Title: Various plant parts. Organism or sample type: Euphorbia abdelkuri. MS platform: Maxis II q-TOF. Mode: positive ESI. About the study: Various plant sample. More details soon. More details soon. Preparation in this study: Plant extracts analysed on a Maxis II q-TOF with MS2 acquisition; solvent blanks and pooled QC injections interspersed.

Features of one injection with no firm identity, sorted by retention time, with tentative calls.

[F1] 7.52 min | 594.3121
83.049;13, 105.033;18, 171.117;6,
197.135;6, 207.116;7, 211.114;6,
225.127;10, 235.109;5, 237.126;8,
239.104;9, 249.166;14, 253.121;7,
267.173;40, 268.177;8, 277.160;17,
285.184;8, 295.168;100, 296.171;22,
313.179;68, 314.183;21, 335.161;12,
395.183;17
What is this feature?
Likely formula C31H42O10 ([M+NH4]+, ion C31H46NO10+). The selected precursor is its M+2 isotope peak. Confidence 0.73.

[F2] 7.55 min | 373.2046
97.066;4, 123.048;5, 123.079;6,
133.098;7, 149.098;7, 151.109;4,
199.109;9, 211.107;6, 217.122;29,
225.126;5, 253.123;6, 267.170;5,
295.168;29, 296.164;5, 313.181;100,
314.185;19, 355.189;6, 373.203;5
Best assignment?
Tentative composition C22H29O5+. Confidence 0.80.
Assigned peaks: m/z 97.066 C6H9O+; m/z 123.079 C8H11O+; m/z 217.122 C14H17O2+; m/z 225.126 C16H17O+; m/z 253.123 C17H17O2+; m/z 355.189 C22H27O4+ (H2O lost); m/z 373.203 C22H29O5+ (precursor)

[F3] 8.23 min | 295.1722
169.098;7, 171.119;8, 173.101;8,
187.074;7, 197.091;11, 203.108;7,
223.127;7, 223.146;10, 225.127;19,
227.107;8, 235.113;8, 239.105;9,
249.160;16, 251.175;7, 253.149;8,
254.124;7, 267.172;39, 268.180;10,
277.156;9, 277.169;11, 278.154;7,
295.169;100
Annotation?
Tentative composition C20H23O2+. A better scan would help confirm this.

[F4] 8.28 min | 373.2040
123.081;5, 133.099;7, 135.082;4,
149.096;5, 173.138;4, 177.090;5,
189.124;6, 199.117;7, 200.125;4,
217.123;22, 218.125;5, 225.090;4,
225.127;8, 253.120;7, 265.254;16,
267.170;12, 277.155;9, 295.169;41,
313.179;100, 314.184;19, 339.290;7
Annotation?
Likely formula C22H28O5 ([M+H]+, ion C22H29O5+). Confidence 0.80.
Assigned peaks: m/z 123.081 C8H11O+; m/z 133.099 C10H13+; m/z 149.096 C10H13O+; m/z 177.090 C11H13O2+; m/z 217.123 C14H17O2+; m/z 225.090 C15H13O2+; m/z 225.127 C16H17O+; m/z 253.120 C17H17O2+; m/z 277.155 C20H21O+ (C2H8O4 lost)

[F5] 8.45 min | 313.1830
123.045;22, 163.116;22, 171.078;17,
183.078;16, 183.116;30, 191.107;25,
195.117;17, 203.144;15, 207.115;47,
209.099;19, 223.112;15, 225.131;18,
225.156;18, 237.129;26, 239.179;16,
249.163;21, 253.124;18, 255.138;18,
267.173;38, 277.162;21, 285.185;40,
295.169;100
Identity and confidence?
Tentative composition C20H25O3+. A better scan would help confirm this. Confidence 0.75.
Assigned peaks: m/z 123.045 C7H7O2+; m/z 183.078 C13H11O+; m/z 183.116 C14H15+; m/z 191.107 C12H15O2+; m/z 195.117 C15H15+; m/z 203.144 C14H19O+; m/z 207.115 C16H15+; m/z 223.112 C16H15O+ (C4H10O2 lost); m/z 237.129 C17H17O+ (C3H8O2 lost); m/z 239.179 C18H23+ (C2H2O3 lost); m/z 249.163 C19H21+ (CH2O2 + H2O lost); m/z 253.124 C17H17O2+ (C3H8O lost); m/z 255.138 C17H19O2+ (C3H6O lost); m/z 267.173 C19H23O+ (CH2O2 lost); m/z 285.185 C19H25O2+ (CO lost)

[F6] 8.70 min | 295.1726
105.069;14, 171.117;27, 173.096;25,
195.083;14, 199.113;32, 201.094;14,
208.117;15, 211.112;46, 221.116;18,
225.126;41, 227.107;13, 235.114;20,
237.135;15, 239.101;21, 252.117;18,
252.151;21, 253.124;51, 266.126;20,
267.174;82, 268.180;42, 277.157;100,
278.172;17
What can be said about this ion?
Tentative composition C20H23O2+. A better scan would help confirm this. Confidence 0.87.
Assigned peaks: m/z 105.069 C8H9+; m/z 171.117 C13H15+; m/z 173.096 C12H13O+; m/z 199.113 C14H15O+ (C6H8O lost); m/z 211.112 C15H15O+ (C5H8O lost); m/z 225.126 C16H17O+ (C4H6O lost); m/z 227.107 C15H15O2+ (C5H8 lost); m/z 253.124 C17H17O2+ (C3H6 lost); m/z 267.174 C19H23O+ (CO lost); m/z 277.157 C20H21O+ (H2O lost)

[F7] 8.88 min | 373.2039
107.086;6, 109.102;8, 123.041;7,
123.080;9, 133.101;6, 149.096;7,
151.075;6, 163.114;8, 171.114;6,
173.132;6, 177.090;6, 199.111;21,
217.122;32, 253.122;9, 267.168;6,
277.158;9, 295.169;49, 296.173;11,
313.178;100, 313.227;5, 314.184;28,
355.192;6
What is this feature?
Likely formula C22H28O5 ([M+H]+, ion C22H29O5+). Confidence 0.70.
Assigned peaks: m/z 107.086 C8H11+; m/z 109.102 C8H13+; m/z 123.080 C8H11O+; m/z 133.101 C10H13+; m/z 149.096 C10H13O+; m/z 151.075 C9H11O2+; m/z 173.132 C13H17+; m/z 177.090 C11H13O2+; m/z 199.111 C14H15O+; m/z 217.122 C14H17O2+; m/z 253.122 C17H17O2+; m/z 277.158 C20H21O+ (C2H8O4 lost); m/z 355.192 C22H27O4+ (H2O lost)

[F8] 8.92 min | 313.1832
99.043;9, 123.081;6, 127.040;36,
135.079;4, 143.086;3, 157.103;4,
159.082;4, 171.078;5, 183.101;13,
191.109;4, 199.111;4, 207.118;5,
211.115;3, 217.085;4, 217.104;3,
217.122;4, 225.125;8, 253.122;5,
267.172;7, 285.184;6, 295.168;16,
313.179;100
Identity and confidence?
Tentative composition C20H25O3+. Confidence 0.80.
Assigned peaks: m/z 99.043 C5H7O2+; m/z 123.081 C8H11O+; m/z 127.040 C6H7O3+; m/z 135.079 C9H11O+; m/z 143.086 C11H11+; m/z 159.082 C11H11O+; m/z 171.078 C12H11O+; m/z 183.101 C10H15O3+; m/z 199.111 C14H15O+; m/z 207.118 C16H15+; m/z 217.085 C13H13O3+ (C7H12 lost); m/z 217.122 C14H17O2+ (C6H8O lost); m/z 225.125 C16H17O+ (C4H8O2 lost); m/z 253.122 C17H17O2+ (C3H8O lost); m/z 267.172 C19H23O+ (CH2O2 lost); m/z 285.184 C19H25O2+ (CO lost)

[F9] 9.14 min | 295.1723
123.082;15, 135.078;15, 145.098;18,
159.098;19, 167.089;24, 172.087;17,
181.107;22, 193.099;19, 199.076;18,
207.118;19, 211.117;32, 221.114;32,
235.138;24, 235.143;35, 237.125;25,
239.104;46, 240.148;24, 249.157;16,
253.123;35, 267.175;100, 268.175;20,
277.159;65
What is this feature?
Tentative composition C20H23O2+. A better scan would help confirm this. Confidence 0.77.
Assigned peaks: m/z 123.082 C8H11O+; m/z 135.078 C9H11O+; m/z 193.099 C15H13+; m/z 199.076 C13H11O2+ (C7H12 lost); m/z 207.118 C16H15+ (C4H8O2 lost); m/z 237.125 C17H17O+ (C3H6O lost); m/z 239.104 C16H15O2+ (C4H8 lost); m/z 253.123 C17H17O2+ (C3H6 lost); m/z 267.175 C19H23O+ (CO lost); m/z 277.159 C20H21O+ (H2O lost)

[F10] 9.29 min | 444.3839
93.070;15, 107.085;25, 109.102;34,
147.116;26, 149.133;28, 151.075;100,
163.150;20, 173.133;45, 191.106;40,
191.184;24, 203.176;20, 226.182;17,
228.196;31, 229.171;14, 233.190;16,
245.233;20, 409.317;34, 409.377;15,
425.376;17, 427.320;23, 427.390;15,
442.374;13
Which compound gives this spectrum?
Tentative composition C29H50NO2+. This ion alone may not settle the call. Confidence 0.62.
Assigned peaks: m/z 93.070 C7H9+; m/z 107.085 C8H11+; m/z 109.102 C8H13+; m/z 147.116 C11H15+; m/z 149.133 C11H17+; m/z 151.075 C9H11O2+; m/z 163.150 C12H19+; m/z 173.133 C13H17+; m/z 191.106 C12H15O2+; m/z 226.182 C13H24NO2+; m/z 228.196 C13H26NO2+; m/z 233.190 C16H25O+

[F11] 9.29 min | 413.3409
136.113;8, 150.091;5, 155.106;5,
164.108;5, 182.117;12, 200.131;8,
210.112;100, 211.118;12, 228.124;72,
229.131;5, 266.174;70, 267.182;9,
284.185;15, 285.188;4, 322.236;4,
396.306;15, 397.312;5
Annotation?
Likely formula C23H41NO4 ([M+NH4]+, ion C23H45N2O4+). Confidence 0.81.
Assigned peaks: m/z 136.113 C9H14N+; m/z 150.091 C9H12NO+; m/z 155.106 C9H15O2+; m/z 164.108 C10H14NO+; m/z 182.117 C10H16NO2+; m/z 210.112 C11H16NO3+; m/z 228.124 C11H18NO4+; m/z 284.185 C15H26NO4+; m/z 396.306 C23H42NO4+ (NH3 lost)

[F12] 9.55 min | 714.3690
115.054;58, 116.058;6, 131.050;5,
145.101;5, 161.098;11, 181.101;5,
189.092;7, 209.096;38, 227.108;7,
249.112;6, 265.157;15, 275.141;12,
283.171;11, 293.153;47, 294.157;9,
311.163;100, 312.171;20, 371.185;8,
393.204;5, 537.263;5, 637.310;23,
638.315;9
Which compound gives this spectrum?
Likely formula C42H48O9 ([M+NH4]+, ion C42H52NO9+). Confidence 0.83.
Assigned peaks: m/z 115.054 C9H7+; m/z 131.050 C9H7O+; m/z 145.101 C11H13+; m/z 181.101 C14H13+; m/z 189.092 C12H13O2+; m/z 209.096 C15H13O+; m/z 227.108 C15H15O2+; m/z 249.112 C14H17O4+; m/z 265.157 C19H21O+; m/z 275.141 C20H19O+; m/z 283.171 C19H23O2+; m/z 293.153 C20H21O2+; m/z 311.163 C20H23O3+; m/z 371.185 C22H27O5+; m/z 393.204 C25H29O4+; m/z 537.263 C35H37O5+; m/z 637.310 C40H45O7+ (C2H7NO2 lost)

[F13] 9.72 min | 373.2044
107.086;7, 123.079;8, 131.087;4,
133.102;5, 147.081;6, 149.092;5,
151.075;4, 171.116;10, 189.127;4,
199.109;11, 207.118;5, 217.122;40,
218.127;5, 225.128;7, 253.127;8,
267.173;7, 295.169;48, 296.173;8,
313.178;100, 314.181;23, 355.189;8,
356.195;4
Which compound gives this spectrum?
Likely formula C22H28O5 ([M+H]+, ion C22H29O5+). Confidence 0.71.
Assigned peaks: m/z 107.086 C8H11+; m/z 123.079 C8H11O+; m/z 133.102 C10H13+; m/z 147.081 C10H11O+; m/z 151.075 C9H11O2+; m/z 171.116 C13H15+; m/z 189.127 C13H17O+; m/z 199.109 C14H15O+; m/z 207.118 C16H15+; m/z 217.122 C14H17O2+; m/z 225.128 C16H17O+; m/z 267.173 C19H23O+; m/z 355.189 C22H27O4+ (H2O lost)

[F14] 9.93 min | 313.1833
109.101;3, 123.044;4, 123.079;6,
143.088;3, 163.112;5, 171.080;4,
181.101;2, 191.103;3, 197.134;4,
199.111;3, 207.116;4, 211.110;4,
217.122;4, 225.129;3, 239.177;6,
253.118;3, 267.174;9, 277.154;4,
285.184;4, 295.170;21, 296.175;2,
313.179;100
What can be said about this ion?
Tentative composition C20H25O3+. A better scan would help confirm this. Confidence 0.72.
Assigned peaks: m/z 109.101 C8H13+; m/z 123.044 C7H7O2+; m/z 123.079 C8H11O+; m/z 163.112 C11H15O+; m/z 171.080 C12H11O+; m/z 181.101 C14H13+; m/z 197.134 C15H17+; m/z 199.111 C14H15O+; m/z 207.116 C16H15+; m/z 211.110 C15H15O+; m/z 217.122 C14H17O2+ (C6H8O lost); m/z 225.129 C16H17O+ (C4H8O2 lost); m/z 239.177 C18H23+ (C2H2O3 lost); m/z 267.174 C19H23O+ (CH2O2 lost); m/z 285.184 C19H25O2+ (CO lost)

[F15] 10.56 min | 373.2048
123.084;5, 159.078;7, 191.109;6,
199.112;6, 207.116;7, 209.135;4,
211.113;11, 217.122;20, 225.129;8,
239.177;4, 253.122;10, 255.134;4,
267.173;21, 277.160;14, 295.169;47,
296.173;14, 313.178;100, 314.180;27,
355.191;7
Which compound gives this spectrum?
Tentative composition C22H29O5+. Confidence 0.80.
Assigned peaks: m/z 199.112 C14H15O+; m/z 207.116 C16H15+; m/z 211.113 C15H15O+; m/z 217.122 C14H17O2+; m/z 225.129 C16H17O+; m/z 239.177 C18H23+; m/z 253.122 C17H17O2+; m/z 267.173 C19H23O+; m/z 277.160 C20H21O+ (C2H8O4 lost); m/z 355.191 C22H27O4+ (H2O lost)

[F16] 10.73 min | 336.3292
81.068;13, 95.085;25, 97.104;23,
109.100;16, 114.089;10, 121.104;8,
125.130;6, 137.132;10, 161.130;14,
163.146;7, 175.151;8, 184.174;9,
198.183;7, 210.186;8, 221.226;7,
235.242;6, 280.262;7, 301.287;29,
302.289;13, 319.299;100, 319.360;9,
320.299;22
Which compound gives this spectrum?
Tentative composition C22H42NO+. Confidence 0.62.
Assigned peaks: m/z 81.068 C6H9+; m/z 95.085 C7H11+; m/z 109.100 C8H13+; m/z 137.132 C10H17+; m/z 161.130 C12H17+; m/z 163.146 C12H19+; m/z 198.183 C12H24NO+; m/z 210.186 C13H24NO+; m/z 221.226 C16H29+; m/z 235.242 C17H31+; m/z 280.262 C18H34NO+ (C4H8 lost); m/z 301.287 C22H37+ (H2O + NH3 lost); m/z 319.299 C22H39O+ (NH3 lost)

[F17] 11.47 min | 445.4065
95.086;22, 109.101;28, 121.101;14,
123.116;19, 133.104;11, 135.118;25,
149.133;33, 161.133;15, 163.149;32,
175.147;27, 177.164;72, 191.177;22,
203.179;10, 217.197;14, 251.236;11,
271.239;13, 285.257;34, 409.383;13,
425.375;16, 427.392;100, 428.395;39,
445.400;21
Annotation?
Tentative composition C30H53O2+. A better scan would help confirm this. Confidence 0.79.
Assigned peaks: m/z 95.086 C7H11+; m/z 109.101 C8H13+; m/z 121.101 C9H13+; m/z 123.116 C9H15+; m/z 135.118 C10H15+; m/z 149.133 C11H17+; m/z 161.133 C12H17+; m/z 163.149 C12H19+; m/z 175.147 C13H19+; m/z 177.164 C13H21+; m/z 191.177 C14H23+; m/z 203.179 C15H23+; m/z 251.236 C17H31O+; m/z 271.239 C20H31+; m/z 285.257 C21H33+; m/z 409.383 C30H49+ (2 H2O lost); m/z 427.392 C30H51O+ (H2O lost); m/z 445.400 C30H53O2+ (precursor)

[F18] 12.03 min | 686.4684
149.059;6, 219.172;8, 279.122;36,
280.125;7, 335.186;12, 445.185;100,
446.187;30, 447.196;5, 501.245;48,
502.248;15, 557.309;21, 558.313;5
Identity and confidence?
Tentative composition C40H64NO8+. A better scan would help confirm this. Confidence 0.74.
Chance of each structure for C40H60O8 [M+NH4]+: CC(C)(C)c1cc(CCC(=O)OCC2(COC(=O)CCc3cc(C(C)(C)C)c(O)c(C(C)(C)C)c3)COCOC2)cc(C(C)(C)C)c1O (in silico) (10%); CC(COC=O)(COC(=O)CCc1cc(C(C)(C)C)c(O)c(C(C)(C)C)c1)COC(=O)CCc1cc(C(C)(C)C)c(O)c(C(C)(C)C)c1 (7%); other (83%)
Assigned peaks: m/z 149.059 C9H9O2+; m/z 219.172 C15H23O+; m/z 279.122 C15H19O5+; m/z 335.186 C19H27O5+; m/z 445.185 C24H29O8+; m/z 447.196 C24H31O8+; m/z 501.245 C28H37O8+; m/z 557.309 C32H45O8+

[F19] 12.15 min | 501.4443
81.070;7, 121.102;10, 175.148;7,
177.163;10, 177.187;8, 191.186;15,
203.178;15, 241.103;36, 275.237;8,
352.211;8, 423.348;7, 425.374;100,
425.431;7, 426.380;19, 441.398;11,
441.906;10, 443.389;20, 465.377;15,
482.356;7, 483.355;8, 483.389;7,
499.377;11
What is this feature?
Tentative composition C32H57N2O2+. This ion alone may not settle the call. Confidence 0.85.
Assigned peaks: m/z 81.070 C6H9+; m/z 121.102 C9H13+; m/z 175.148 C13H19+; m/z 177.163 C13H21+; m/z 203.178 C15H23+; m/z 275.237 C19H31O+; m/z 425.374 C30H49O+ (C2H8N2O lost); m/z 443.389 C30H51O2+ (C2H6N2 lost)

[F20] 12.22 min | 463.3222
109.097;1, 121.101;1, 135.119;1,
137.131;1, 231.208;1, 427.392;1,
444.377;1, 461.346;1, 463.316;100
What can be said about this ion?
Composition C29H44NaO3+; not identified further. This ion alone may not settle the call.

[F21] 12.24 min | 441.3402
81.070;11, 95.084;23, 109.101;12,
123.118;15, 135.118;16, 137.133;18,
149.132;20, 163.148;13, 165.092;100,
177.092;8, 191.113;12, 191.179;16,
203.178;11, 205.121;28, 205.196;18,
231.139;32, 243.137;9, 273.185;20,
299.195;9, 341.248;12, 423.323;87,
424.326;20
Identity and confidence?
Likely formula C29H44O3 ([M+H]+, ion C29H45O3+). Class: Prenol lipids. Confidence 0.77.
Chance of each structure for C29H44O3 [M+H]+: Vatiquinone, CC(C)=CCCC(C)=CCCC(C)=CCCC(C)(O)CCC1=C(C)C(=O)C(C)=C(C)C1=O (25%); 13'-hydroxy-alpha-tocotrienol, CC(=CCCC(C)=CCCC(C)=CCCC1(C)CCc2c(C)c(O)c(C)c(C)c2O1)CO (6%); other (69%)
Assigned peaks: m/z 81.070 C6H9+; m/z 95.084 C7H11+; m/z 109.101 C8H13+; m/z 123.118 C9H15+; m/z 135.118 C10H15+; m/z 137.133 C10H17+; m/z 149.132 C11H17+; m/z 163.148 C12H19+; m/z 165.092 C10H13O2+; m/z 177.092 C11H13O2+; m/z 191.179 C14H23+; m/z 203.178 C15H23+; m/z 205.121 C13H17O2+; m/z 205.196 C15H25+; m/z 231.139 C15H19O2+; m/z 243.137 C16H19O2+; m/z 273.185 C18H25O2+; m/z 341.248 C23H33O2+; m/z 423.323 C29H43O2+ (H2O lost)

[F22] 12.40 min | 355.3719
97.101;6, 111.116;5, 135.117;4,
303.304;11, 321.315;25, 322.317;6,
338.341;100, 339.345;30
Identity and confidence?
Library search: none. Formula: undetermined. Fragments with one fitting formula: 111.116 C8H15+, 97.101 C7H13+.
